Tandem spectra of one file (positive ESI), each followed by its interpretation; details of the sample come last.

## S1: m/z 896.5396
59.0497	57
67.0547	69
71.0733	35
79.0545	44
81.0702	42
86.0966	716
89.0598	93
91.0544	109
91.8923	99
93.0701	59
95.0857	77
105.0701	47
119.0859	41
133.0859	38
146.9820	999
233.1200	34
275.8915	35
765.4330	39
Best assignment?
Low-mass fragments fit 95.0857 C7H11+, 93.0701 C7H9+, 91.0544 C7H7+, 89.0598 C4H9O2+, 86.0966 C5H12N+, 67.0547 C5H7+. Commonly read as 86.0966 (leucine or isoleucine immonium), though other structures fit. Formula: undetermined. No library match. It comes off at 6.6 min.

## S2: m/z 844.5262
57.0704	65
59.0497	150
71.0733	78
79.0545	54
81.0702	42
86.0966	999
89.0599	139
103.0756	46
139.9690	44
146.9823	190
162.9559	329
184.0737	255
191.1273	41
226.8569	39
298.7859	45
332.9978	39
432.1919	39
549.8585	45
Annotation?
Tentatively the lipid PC 38:6 (C46H80NO8P, [M+K]+). Another ion of the same compound would help confirm this. Estimated probability 0.57. It comes off at 6.6 min.
Fragment ions: 191.1273 = C9H19O4+ | 162.9559 = C2H5KO4P+ | 103.0756 = C5H11O2+ | 86.0966 = C5H12N+ | 81.0702 = C6H9+ | 79.0545 = C6H7+ | 59.0497 = C3H7O+ | 57.0704 = C4H9+

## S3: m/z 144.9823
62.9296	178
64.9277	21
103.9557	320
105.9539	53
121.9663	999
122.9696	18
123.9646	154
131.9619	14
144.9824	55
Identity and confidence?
Likely inorganic or metal-containing ion. Estimated probability 0.80. It comes off at 6.6 min.

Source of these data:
Organism: Mus musculus
Acquired on: Q Exactive
Sample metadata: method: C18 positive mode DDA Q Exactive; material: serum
Study: Maternal Infant Mouse Antibiotics
